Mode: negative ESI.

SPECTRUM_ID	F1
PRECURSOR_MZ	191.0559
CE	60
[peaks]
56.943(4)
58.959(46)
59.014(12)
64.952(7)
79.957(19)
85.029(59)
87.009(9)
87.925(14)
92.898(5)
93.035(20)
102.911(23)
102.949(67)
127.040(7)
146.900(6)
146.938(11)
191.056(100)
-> Ion formula C7H11O6-; adduct and structure open. It comes off at 12.8 min.

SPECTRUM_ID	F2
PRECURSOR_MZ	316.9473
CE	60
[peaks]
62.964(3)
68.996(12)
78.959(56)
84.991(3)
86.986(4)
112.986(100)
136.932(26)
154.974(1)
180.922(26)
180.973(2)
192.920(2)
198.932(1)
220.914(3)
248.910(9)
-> Reads as inorganic or metal-containing ion. It comes off at 12.8 min.

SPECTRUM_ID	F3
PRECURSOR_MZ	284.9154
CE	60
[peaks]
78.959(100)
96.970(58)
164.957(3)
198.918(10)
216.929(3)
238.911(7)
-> Reads as inorganic or metal-containing ion. It comes off at 12.8 min.

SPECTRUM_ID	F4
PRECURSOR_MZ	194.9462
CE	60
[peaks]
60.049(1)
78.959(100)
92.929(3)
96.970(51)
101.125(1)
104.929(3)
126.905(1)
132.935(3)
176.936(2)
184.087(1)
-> Reads as inorganic or metal-containing ion. It comes off at 12.8 min.

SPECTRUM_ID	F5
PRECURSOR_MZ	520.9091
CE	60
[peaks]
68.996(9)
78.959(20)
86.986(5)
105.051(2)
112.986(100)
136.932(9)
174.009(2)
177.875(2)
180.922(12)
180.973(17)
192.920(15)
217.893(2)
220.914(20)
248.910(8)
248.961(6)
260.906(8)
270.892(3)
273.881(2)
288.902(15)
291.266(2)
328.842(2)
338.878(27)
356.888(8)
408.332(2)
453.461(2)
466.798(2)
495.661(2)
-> Reads as inorganic or metal-containing ion. It comes off at 12.8 min.

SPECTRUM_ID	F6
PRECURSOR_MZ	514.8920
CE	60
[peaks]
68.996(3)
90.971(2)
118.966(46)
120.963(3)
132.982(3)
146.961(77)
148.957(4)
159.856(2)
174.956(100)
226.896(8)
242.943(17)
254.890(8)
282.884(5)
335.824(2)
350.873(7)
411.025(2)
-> Reads as inorganic or metal-containing ion. It comes off at 12.8 min.

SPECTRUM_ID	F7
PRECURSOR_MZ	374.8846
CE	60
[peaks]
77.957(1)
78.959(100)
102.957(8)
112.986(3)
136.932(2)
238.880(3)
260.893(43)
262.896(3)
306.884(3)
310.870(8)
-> Reads as inorganic or metal-containing ion. It comes off at 12.8 min.

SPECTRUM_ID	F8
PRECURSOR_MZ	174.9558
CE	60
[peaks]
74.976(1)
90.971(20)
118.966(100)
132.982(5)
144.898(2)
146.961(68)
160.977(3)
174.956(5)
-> Likely calcium adduct ion: CaC3H3O6-. It comes off at 12.8 min.

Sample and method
Acquired on: Thermo Q Exactive Orbitrap
Preparation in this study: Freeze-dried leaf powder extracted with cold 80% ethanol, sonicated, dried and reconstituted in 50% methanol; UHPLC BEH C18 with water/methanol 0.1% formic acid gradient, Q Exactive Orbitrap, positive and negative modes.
Method: negative mode
Run type: pooled QC
Sample: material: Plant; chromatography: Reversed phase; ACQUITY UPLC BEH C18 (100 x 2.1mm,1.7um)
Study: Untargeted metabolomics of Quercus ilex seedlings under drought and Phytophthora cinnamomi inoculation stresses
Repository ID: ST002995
